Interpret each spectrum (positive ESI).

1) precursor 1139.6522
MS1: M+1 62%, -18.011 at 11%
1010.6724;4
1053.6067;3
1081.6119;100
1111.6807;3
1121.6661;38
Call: Tentatively Aureobasidin A, CCC(C)C1NC(=O)C2CCCN2C(=O)C(Cc2ccccc2)N(C)C(=O)C(Cc2ccccc2)NC(=O)C(C(C)C)N(C)C(=O)C(C(C)CC)OC(=O)C(C(C)(C)O)N(C)C(=O)C(CC(C)C)NC(=O)C(C(C)C)N(C)C1=O or a related isomer (C60H92N8O11, [M+K]+). This ion alone may not settle the call. RT 3072 s. Energy setting: 35.

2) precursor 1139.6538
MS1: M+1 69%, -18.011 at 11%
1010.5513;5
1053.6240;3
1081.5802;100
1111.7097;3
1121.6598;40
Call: Tentatively Aureobasidin A, CCC(C)C1NC(=O)C2CCCN2C(=O)C(Cc2ccccc2)N(C)C(=O)C(Cc2ccccc2)NC(=O)C(C(C)C)N(C)C(=O)C(C(C)CC)OC(=O)C(C(C)(C)O)N(C)C(=O)C(CC(C)C)NC(=O)C(C(C)C)N(C)C1=O or a related isomer (C60H92N8O11, [M+K]+). This ion alone may not settle the call. RT 2992 s. Energy setting: 35.

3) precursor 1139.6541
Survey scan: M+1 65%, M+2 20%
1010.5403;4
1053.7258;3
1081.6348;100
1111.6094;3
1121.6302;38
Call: Tentatively Aureobasidin A, CCC(C)C1NC(=O)C2CCCN2C(=O)C(Cc2ccccc2)N(C)C(=O)C(Cc2ccccc2)NC(=O)C(C(C)C)N(C)C(=O)C(C(C)CC)OC(=O)C(C(C)(C)O)N(C)C(=O)C(CC(C)C)NC(=O)C(C(C)C)N(C)C1=O or a related isomer (C60H92N8O11, [M+K]+). This ion alone may not settle the call. RT 2990 s. Energy setting: 35.

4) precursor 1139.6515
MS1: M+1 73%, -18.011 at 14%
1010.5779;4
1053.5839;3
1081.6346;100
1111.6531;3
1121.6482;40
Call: Mass differences fit H2O to 1121.6482. Tentatively Aureobasidin A, CCC(C)C1NC(=O)C2CCCN2C(=O)C(Cc2ccccc2)N(C)C(=O)C(Cc2ccccc2)NC(=O)C(C(C)C)N(C)C(=O)C(C(C)CC)OC(=O)C(C(C)(C)O)N(C)C(=O)C(CC(C)C)NC(=O)C(C(C)C)N(C)C1=O or a related isomer (C60H92N8O11, [M+K]+). This ion alone may not settle the call. RT 3070 s. Energy setting: 35.

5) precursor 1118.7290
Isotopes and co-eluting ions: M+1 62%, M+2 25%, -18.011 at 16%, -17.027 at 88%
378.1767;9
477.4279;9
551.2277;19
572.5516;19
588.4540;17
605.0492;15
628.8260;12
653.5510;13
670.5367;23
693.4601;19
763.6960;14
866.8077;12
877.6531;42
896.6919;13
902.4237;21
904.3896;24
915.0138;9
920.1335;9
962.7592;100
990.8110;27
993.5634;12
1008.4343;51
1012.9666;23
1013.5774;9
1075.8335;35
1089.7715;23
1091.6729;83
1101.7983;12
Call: Best ion formula, uncertain: C60H96N9O11+. This ion alone may not settle the call. Much of the strong signal is not assigned to this ion. RT 2992 s. Energy setting: 35.

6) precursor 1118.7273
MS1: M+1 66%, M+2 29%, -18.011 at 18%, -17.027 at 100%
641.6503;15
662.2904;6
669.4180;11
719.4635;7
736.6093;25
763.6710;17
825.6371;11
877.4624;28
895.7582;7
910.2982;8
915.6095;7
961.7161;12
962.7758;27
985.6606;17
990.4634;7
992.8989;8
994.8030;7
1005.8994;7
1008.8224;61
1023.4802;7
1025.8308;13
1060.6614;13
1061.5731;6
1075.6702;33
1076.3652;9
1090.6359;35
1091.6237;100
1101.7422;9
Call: Best ion formula, uncertain: C60H96N9O11+. This ion alone may not settle the call. Much of the strong signal is not assigned to this ion. RT 3069 s. Energy setting: 35.

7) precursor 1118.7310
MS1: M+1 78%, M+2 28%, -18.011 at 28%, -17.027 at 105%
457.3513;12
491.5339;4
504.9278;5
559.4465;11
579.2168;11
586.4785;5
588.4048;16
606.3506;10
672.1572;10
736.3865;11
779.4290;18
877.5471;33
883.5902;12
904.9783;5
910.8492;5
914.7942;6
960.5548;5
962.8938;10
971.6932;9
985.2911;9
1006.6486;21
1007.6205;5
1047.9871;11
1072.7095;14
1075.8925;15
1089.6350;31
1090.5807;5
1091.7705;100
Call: Best ion formula, uncertain: C60H96N9O11+. This ion alone may not settle the call. Much of the strong signal is not assigned to this ion. RT 3071 s. Energy setting: 35.

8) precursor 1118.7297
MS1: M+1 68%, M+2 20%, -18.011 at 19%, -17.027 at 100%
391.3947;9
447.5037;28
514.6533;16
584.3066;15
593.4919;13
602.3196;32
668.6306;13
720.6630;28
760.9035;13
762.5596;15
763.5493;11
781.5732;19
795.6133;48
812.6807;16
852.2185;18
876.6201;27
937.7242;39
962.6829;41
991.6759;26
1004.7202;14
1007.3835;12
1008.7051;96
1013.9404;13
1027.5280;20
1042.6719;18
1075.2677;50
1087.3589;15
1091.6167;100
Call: Best ion formula, uncertain: C60H96N9O11+. This ion alone may not settle the call. RT 2997 s. Energy setting: 35.

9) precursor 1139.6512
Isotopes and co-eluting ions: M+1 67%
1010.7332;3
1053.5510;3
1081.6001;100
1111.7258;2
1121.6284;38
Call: Tentatively Aureobasidin A, CCC(C)C1NC(=O)C2CCCN2C(=O)C(Cc2ccccc2)N(C)C(=O)C(Cc2ccccc2)NC(=O)C(C(C)C)N(C)C(=O)C(C(C)CC)OC(=O)C(C(C)(C)O)N(C)C(=O)C(CC(C)C)NC(=O)C(C(C)C)N(C)C1=O or a related isomer (C60H92N8O11, [M+K]+). This ion alone may not settle the call. RT 2994 s. Energy setting: 35.

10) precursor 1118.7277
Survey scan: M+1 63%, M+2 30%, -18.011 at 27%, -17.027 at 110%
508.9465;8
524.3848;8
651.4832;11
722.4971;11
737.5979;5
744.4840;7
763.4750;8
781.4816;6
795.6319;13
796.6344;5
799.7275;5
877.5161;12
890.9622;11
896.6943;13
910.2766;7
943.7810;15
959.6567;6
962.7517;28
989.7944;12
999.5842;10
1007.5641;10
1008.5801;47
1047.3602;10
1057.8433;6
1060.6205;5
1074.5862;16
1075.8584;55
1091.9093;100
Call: Best ion formula, uncertain: C60H96N9O11+. This ion alone may not settle the call. Much of the strong signal is not assigned to this ion. RT 3001 s. Energy setting: 35.

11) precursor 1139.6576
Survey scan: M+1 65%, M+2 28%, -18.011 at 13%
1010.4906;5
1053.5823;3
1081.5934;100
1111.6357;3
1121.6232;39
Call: Tentatively Aureobasidin A, CCC(C)C1NC(=O)C2CCCN2C(=O)C(Cc2ccccc2)N(C)C(=O)C(Cc2ccccc2)NC(=O)C(C(C)C)N(C)C(=O)C(C(C)CC)OC(=O)C(C(C)(C)O)N(C)C(=O)C(CC(C)C)NC(=O)C(C(C)C)N(C)C1=O or a related isomer (C60H92N8O11, [M+K]+). This ion alone may not settle the call. RT 3000 s. Energy setting: 35.

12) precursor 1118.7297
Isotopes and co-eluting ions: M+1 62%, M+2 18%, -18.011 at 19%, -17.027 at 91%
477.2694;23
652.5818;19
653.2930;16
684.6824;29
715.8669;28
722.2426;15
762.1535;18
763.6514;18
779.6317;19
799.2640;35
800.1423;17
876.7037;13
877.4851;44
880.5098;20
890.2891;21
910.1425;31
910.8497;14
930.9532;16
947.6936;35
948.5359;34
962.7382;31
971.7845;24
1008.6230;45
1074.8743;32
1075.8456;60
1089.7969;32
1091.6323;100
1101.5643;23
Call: Best ion formula, uncertain: C60H96N9O11+. This ion alone may not settle the call. Much of the strong signal is not assigned to this ion. RT 3074 s. Energy setting: 35.

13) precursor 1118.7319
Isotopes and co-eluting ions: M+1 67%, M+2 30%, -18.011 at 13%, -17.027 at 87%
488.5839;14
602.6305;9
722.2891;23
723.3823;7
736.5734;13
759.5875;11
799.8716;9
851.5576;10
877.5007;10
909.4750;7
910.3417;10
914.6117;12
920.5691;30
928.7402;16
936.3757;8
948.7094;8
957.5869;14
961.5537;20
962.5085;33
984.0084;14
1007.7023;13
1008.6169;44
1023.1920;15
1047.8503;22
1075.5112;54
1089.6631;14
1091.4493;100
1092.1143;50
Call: Best ion formula, uncertain: C60H96N9O11+. This ion alone may not settle the call. Much of the strong signal is not assigned to this ion. RT 2999 s. Energy setting: 35.

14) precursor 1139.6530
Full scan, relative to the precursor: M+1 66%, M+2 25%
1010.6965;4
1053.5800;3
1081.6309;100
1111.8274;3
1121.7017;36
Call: Tentatively Aureobasidin A, CCC(C)C1NC(=O)C2CCCN2C(=O)C(Cc2ccccc2)N(C)C(=O)C(Cc2ccccc2)NC(=O)C(C(C)C)N(C)C(=O)C(C(C)CC)OC(=O)C(C(C)(C)O)N(C)C(=O)C(CC(C)C)NC(=O)C(C(C)C)N(C)C1=O or a related isomer (C60H92N8O11, [M+K]+). This ion alone may not settle the call. RT 3001 s. Energy setting: 35.

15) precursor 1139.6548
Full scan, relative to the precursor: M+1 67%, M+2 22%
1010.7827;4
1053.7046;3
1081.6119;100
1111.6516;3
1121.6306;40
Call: Tentatively Aureobasidin A, CCC(C)C1NC(=O)C2CCCN2C(=O)C(Cc2ccccc2)N(C)C(=O)C(Cc2ccccc2)NC(=O)C(C(C)C)N(C)C(=O)C(C(C)CC)OC(=O)C(C(C)(C)O)N(C)C(=O)C(CC(C)C)NC(=O)C(C(C)C)N(C)C1=O or a related isomer (C60H92N8O11, [M+K]+). This ion alone may not settle the call. RT 2998 s. Energy setting: 35.

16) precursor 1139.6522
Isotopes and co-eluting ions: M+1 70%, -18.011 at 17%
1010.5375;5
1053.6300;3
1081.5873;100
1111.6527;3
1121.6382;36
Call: Mass differences fit H2O to 1121.6382. [M+K]+ of C60H92N8O11; probably Aureobasidin A, CCC(C)C1NC(=O)C2CCCN2C(=O)C(Cc2ccccc2)N(C)C(=O)C(Cc2ccccc2)NC(=O)C(C(C)C)N(C)C(=O)C(C(C)CC)OC(=O)C(C(C)(C)O)N(C)C(=O)C(CC(C)C)NC(=O)C(C(C)C)N(C)C1=O or a near isomer. This ion alone may not settle the call. RT 3074 s. Energy setting: 35.

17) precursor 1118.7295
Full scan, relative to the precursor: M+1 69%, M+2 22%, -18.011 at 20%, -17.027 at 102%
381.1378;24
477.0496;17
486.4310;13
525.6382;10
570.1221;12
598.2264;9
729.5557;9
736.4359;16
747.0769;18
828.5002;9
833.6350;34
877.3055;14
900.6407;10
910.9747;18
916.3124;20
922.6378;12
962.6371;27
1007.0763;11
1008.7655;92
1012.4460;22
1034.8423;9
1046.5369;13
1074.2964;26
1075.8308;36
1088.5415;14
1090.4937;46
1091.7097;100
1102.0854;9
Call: Best ion formula, uncertain: C60H96N9O11+. This ion alone may not settle the call. Much of the strong signal is not assigned to this ion. RT 3072 s. Energy setting: 35.

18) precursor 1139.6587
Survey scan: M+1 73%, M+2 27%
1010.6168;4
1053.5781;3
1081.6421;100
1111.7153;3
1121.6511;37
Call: Mass differences fit H2O to 1121.6511. Tentatively Aureobasidin A, CCC(C)C1NC(=O)C2CCCN2C(=O)C(Cc2ccccc2)N(C)C(=O)C(Cc2ccccc2)NC(=O)C(C(C)C)N(C)C(=O)C(C(C)CC)OC(=O)C(C(C)(C)O)N(C)C(=O)C(CC(C)C)NC(=O)C(C(C)C)N(C)C1=O or a related isomer (C60H92N8O11, [M+K]+). This ion alone may not settle the call. RT 2996 s. Energy setting: 35.

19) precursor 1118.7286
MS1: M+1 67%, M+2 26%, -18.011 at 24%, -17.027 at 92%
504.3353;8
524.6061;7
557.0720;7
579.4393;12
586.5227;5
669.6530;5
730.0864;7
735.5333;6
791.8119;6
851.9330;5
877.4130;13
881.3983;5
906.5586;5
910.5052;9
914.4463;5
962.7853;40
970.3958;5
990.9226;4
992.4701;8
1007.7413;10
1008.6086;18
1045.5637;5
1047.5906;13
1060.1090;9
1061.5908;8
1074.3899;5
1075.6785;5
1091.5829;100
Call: Best ion formula, uncertain: C60H96N9O11+. This ion alone may not settle the call. Much of the strong signal is not assigned to this ion. RT 2993 s. Energy setting: 35.

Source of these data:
Study organism: Brassica oleracea var. capitata
Acquired on: LTQ-FT (Thermo Fisher Scientific)
This injection: cultivar: Satsukiou; organism: Brassica oleracea var. capitata; tissue: leaf
Project: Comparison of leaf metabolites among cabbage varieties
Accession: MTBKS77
